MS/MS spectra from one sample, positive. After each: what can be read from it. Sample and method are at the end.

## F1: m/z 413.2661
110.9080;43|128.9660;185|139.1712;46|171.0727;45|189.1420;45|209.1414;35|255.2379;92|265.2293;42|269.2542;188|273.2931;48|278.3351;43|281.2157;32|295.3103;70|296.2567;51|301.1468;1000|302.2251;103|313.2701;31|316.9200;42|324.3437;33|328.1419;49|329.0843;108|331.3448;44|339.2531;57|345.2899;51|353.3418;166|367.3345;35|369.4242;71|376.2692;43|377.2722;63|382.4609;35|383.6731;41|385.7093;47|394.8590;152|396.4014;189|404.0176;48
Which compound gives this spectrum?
Tentative composition C24H38NaO4+. Retention time: 42.7 min.

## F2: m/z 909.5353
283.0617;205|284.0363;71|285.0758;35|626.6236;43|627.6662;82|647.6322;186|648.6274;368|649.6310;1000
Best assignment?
Likely the lipid PI 38:5 (C47H81O13P, [M+Na]+). The selected precursor is its M+2 isotope peak. (p = 0.78). Retention time: 43.7 min.

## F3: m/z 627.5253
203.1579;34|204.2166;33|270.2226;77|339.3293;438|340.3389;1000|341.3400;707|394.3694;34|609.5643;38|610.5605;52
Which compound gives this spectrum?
Tentative composition C41H69O4+. The selected precursor is its M+2 isotope peak. Retention time: 43.6 min.

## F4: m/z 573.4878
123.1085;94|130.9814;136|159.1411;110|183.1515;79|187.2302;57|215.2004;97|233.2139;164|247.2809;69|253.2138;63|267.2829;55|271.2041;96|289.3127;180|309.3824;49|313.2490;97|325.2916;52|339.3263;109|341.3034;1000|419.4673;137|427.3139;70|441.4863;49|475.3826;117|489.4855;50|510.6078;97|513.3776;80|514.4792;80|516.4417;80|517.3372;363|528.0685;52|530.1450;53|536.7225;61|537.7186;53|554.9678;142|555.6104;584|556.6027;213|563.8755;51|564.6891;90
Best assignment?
Tentative composition C37H65O4+. Some main peaks are unassigned, so the spectrum may be mixed. Retention time: 42.8 min.

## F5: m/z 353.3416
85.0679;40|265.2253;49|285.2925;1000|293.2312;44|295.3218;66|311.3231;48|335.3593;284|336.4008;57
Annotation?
The ion is C23H45O2+. This scan alone may not settle the call. Some main peaks are unassigned, so the spectrum may be mixed. Retention time: 43.3 min.

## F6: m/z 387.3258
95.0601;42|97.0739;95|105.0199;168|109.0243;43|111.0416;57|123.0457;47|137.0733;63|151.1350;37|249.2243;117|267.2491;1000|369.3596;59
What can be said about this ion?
The ion is C26H43O2+. This scan alone may not settle the call. Some main peaks are unassigned, so the spectrum may be mixed. Retention time: 43.4 min.

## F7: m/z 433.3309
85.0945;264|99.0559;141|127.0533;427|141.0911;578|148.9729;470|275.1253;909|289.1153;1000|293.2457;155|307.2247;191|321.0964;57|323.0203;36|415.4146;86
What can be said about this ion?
Tentative composition C27H45O4+. This scan alone may not settle the call. Some main peaks are unassigned, so the spectrum may be mixed. Retention time: 43.8 min.

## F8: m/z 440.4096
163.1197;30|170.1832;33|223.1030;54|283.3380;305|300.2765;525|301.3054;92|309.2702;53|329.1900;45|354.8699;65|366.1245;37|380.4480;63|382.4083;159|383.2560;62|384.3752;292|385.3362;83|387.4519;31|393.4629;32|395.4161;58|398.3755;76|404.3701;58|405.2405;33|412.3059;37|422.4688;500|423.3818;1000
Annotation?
Tentative composition C27H54NO3+. Retention time: 43.1 min.

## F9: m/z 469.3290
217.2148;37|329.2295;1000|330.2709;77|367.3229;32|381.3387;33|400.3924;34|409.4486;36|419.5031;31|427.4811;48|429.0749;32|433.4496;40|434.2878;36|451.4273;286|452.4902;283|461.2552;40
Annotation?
Tentative composition C28H46NaO4+. This scan alone may not settle the call. Retention time: 43.5 min.

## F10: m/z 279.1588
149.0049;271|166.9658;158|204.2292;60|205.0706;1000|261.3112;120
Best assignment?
The ion is C16H23O4+. This scan alone may not settle the call. Some main peaks are unassigned, so the spectrum may be mixed. Retention time: 42.9 min.

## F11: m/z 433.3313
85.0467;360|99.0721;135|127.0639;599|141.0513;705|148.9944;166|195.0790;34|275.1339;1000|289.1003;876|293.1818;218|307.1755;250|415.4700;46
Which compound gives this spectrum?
Tentative composition C27H45O4+. This scan alone may not settle the call. Some main peaks are unassigned, so the spectrum may be mixed. Retention time: 42.7 min.

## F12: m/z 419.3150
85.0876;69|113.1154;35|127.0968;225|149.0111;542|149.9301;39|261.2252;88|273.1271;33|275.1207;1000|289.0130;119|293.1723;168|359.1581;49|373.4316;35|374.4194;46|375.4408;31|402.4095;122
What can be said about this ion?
The ion is C26H43O4+. This scan alone may not settle the call. Some main peaks are unassigned, so the spectrum may be mixed. Retention time: 43.0 min.

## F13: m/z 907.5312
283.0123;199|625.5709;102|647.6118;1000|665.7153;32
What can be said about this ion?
C47H81NaO13P+; most likely C47H81O13P as [M+Na]+. No structure assigned. This scan alone may not settle the call. (p = 0.91). Retention time: 43.3 min.

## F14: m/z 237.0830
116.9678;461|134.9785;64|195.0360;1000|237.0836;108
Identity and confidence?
Probably not a sample metabolite as such: calcium adduct ion, CaC8H21O3S+. (p = 0.93). Retention time: 42.9 min.

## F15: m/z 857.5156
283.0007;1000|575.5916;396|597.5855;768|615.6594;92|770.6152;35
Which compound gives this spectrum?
Tentative composition C43H79NaO13P+. This scan alone may not settle the call. Retention time: 43.1 min.

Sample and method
Organism or sample type: Homo sapiens
Instrument: LTQ Orbitrap Velos
Study design: Primary human lung fibroblasts were infected with recombinant MERS coronavirus (icMERS-CoV) or mock-infected, and cells were collected over a 0 to 48 h time course for lipidomics. The design compares infected with time-matched mock cells, with five replicates per condition.
Sample metadata: method: lipidomics LC-MS/MS, positive mode, HSS T3, LTQ Orbitrap Velos; material: primary lung fibroblasts; time: 12 h; treatment: mock infection (no virus)
Title: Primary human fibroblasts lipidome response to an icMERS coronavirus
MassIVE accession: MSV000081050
